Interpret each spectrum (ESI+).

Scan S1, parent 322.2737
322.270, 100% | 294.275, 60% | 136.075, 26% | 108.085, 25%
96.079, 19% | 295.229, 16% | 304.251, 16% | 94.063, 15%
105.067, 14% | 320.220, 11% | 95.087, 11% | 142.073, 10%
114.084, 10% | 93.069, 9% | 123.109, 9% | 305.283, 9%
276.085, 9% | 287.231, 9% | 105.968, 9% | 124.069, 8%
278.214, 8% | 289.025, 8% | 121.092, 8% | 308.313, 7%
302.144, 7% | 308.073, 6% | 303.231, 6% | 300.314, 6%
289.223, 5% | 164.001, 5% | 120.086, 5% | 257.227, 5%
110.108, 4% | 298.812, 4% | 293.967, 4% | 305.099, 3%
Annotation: Precursor loses CO to 294.275. Best ion formula, uncertain: C20H36NO2+. It comes off at 22.2 min.

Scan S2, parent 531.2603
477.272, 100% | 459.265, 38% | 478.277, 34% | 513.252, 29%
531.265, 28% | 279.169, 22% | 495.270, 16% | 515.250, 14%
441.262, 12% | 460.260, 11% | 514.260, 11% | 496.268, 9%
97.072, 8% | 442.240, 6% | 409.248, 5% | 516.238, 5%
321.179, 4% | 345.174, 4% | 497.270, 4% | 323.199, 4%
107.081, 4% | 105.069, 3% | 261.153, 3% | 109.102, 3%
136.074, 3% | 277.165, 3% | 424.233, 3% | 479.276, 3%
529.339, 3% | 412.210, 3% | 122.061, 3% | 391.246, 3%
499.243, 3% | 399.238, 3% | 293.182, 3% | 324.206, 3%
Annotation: C29H40ClN2O5+; most likely C29H39ClN2O5 as [M+H]+. No structure assigned. It comes off at 23.1 min.
Candidates for C29H39ClN2O5 [M+H]+, with the chance of each: Capsimycin D, CCC1C(C)CC2C3CC4C=CC(O)=C5C(=O)NC(CCCNC(=O)C=CCC4C3C(O)C(Cl)C12)C5=O (0.09); pactamide F, CCC1CC2CC3C4CC=CC(=O)NCCCC5NC(=O)C(=C5O)C(=O)C=CC4CCC3C2C1(O)CCl (0.09); none of these (0.82)

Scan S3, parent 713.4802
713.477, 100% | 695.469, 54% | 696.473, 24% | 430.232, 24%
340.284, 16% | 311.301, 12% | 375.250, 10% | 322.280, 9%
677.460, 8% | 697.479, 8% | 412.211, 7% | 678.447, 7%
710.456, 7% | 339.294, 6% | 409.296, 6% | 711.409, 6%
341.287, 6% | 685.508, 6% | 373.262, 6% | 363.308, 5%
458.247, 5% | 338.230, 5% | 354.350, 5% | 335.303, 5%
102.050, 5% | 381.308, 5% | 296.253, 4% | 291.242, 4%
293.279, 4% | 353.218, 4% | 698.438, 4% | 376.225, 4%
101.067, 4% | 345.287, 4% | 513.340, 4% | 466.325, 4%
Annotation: Precursor loses H2O to 695.469, 2 H2O to 677.460. It comes off at 23.2 min.

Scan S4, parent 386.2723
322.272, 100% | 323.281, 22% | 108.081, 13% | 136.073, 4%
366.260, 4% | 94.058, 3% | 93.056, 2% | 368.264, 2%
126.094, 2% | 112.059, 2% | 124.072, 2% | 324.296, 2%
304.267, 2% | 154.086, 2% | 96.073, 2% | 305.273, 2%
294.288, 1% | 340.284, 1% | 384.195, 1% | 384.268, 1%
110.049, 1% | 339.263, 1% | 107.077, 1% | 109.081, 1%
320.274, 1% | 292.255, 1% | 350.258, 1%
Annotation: Small ions: 108.081 C7H10N+. Formula candidates: C21H40NO3S+, score 0.70. If right, neutral C21H39NO3S, [M+H]+. It comes off at 22.2 min.

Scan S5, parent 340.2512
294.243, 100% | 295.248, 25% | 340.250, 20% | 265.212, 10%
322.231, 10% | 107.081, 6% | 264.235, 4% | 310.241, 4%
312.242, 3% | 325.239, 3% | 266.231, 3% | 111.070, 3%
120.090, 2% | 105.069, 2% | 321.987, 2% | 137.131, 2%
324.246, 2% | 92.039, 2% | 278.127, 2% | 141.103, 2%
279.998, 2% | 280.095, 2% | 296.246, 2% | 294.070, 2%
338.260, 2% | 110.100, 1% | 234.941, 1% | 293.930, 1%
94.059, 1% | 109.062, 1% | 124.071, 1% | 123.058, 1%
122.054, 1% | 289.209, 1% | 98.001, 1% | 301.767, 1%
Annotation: Precursor loses CH2O2 to 294.243. Formula candidates: C19H34NO4+, score 0.49. It comes off at 22.3 min.

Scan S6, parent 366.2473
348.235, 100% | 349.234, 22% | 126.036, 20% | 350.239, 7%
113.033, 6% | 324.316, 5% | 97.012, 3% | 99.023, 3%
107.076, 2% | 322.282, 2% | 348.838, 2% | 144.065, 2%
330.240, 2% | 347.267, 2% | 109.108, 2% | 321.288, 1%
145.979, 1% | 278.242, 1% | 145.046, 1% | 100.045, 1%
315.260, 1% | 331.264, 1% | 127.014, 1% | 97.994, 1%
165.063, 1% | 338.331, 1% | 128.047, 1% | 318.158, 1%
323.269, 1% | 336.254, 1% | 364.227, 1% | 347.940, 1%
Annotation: Precursor loses H2O to 348.235. Best ion formula, uncertain: C21H36NO2S+. It comes off at 22.6 min.

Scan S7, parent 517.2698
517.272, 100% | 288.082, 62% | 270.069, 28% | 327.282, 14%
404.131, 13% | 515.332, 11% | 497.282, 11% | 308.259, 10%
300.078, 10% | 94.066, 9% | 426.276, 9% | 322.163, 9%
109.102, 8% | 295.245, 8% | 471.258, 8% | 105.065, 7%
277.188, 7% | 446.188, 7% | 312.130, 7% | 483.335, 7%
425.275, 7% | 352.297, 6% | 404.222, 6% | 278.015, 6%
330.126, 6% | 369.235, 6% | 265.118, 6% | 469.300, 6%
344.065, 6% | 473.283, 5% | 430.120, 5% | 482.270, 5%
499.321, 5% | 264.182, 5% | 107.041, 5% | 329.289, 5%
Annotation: Precursor loses CH2O2 to 471.258. Small ions: 109.102 C8H13+, 94.066 C6H8N+. It comes off at 22.8 min.

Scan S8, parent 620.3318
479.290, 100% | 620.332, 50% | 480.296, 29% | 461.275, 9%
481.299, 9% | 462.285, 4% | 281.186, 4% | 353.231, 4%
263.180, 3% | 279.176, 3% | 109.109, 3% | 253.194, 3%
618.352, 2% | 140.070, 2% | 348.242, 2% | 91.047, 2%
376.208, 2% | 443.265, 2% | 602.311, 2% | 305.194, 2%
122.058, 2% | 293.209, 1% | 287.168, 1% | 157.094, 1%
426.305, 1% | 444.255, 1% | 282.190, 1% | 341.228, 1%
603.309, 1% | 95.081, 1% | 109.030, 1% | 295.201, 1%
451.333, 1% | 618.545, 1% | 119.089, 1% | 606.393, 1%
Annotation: Formula candidates: C35H46N3O7+, score 0.09; C29H50NO13+, score 0.08. It comes off at 22.8 min.

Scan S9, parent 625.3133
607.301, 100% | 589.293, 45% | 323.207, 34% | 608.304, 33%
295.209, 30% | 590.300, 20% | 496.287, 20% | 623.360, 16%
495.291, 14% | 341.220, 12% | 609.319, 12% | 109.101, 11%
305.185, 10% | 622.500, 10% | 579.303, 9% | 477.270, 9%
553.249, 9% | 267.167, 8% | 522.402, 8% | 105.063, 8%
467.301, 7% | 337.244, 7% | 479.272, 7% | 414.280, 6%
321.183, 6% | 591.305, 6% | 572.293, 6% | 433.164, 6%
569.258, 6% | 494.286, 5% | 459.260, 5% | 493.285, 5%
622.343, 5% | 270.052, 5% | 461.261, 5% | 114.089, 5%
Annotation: Precursor loses H2O to 607.301, 2 H2O to 589.293. Formula candidates: C37H46NaO7+, score 0.63; C34H45N2O9+, score 0.24. If right, neutral C37H46O7, [M+Na]+. It comes off at 22.3 min.

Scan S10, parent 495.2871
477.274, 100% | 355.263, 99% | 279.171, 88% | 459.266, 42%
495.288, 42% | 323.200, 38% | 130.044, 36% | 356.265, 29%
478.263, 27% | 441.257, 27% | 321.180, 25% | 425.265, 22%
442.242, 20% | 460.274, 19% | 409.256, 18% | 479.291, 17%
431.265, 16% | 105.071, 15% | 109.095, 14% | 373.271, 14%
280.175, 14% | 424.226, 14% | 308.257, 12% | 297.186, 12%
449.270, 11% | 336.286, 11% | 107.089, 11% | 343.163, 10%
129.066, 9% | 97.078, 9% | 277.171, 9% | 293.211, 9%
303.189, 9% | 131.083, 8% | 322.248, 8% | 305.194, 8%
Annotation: Precursor loses H2O to 477.274, 2 H2O to 459.266, CH2O2 + H2O to 431.265. Best ion formula, uncertain: C29H39N2O5+. It comes off at 22.7 min.
Candidates, with the chance of each: CC12CCC3C(CCC4(O)CC(O)CCC34C=NNc3ccccc3)C1(O)CCC2C1=CC(=O)OC1 as [M+H]+ (0.13); CC12CCC3C(CCC4(O)CC(O)CCC34C=NCc3ccncc3)C1(O)CCC2C1=CC(=O)OC1 as [M+H]+ (0.08); Dihydromaltophilin, CCC1CC2CC3C4CC=CC(=O)NCCC(O)C5NC(=O)C(=C(O)C=CC4CC(O)C3C2C1C)C5=O as [M+H-H2O]+ (0.05); CC12CCC3C(CCC4(O)CC(O)CCC34C=NCc3cccnc3)C1(O)CCC2C1=CC(=O)OC1 as [M+H]+ (0.04); none of these (0.70)

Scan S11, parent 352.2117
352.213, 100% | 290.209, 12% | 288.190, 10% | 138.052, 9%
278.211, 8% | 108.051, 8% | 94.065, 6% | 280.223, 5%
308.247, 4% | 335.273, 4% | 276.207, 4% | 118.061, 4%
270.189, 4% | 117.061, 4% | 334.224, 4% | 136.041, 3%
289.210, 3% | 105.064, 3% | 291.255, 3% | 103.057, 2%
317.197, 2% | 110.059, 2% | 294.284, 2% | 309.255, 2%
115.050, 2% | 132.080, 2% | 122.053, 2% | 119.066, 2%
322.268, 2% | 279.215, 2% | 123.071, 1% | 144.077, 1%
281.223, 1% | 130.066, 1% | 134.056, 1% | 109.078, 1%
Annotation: Precursor loses C2H2O3 to 278.211. Small ions: 105.064 C3H9N2O2+, 94.065 C6H8N+. It comes off at 22.7 min.

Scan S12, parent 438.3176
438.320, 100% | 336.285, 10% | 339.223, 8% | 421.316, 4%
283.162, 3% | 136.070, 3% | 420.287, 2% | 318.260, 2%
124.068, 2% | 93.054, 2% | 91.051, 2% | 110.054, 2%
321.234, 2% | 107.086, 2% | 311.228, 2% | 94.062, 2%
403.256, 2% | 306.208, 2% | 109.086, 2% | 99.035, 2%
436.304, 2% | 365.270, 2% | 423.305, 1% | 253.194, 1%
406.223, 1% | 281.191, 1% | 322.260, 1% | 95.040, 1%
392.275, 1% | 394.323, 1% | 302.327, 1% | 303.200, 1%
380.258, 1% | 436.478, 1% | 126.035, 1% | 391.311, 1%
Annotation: Precursor loses CO2 to 394.323, C2H6O to 392.275. Small ions: 107.086 C8H11+, 93.054 C3H9O3+. It comes off at 22.7 min.

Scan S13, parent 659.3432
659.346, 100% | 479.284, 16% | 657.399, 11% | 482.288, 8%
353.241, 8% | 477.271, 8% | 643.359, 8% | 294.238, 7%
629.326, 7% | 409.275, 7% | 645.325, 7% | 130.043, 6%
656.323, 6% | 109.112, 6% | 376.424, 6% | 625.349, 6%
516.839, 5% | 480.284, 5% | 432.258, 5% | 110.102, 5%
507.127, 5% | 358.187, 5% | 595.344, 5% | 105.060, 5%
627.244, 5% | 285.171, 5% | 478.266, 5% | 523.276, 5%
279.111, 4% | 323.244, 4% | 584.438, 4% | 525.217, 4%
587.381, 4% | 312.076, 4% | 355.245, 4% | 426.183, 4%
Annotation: Precursor loses CH2O to 629.326, H2S to 625.349. It comes off at 22.4 min.

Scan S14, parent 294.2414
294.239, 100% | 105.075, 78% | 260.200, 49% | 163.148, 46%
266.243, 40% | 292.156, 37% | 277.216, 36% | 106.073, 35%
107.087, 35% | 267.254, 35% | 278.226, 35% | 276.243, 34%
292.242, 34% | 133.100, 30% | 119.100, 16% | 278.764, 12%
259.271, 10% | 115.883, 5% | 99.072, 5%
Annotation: Precursor loses CO to 266.243. Small ions: 163.148 C12H19+. It comes off at 22.9 min.

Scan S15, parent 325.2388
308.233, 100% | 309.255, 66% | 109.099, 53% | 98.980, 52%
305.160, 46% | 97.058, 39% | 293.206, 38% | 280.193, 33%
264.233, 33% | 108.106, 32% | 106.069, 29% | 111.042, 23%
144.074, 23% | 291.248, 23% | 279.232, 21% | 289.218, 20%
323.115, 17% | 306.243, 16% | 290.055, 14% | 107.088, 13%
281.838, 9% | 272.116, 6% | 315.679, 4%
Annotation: Precursor loses H2S to 291.248, 2 H2O to 289.218, CH2O2 to 279.232. It comes off at 22.8 min.

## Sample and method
Source: Bacillus subtilis
Mass spectrometer: micrOTOF-Q II
Run details: method: C18 reverse phase, ESI positive, micrOTOF-Q II; material: bacterial culture extract; insecticidal activity class: C; extract: ethyl acetate; medium: A1 liquid medium
Dataset: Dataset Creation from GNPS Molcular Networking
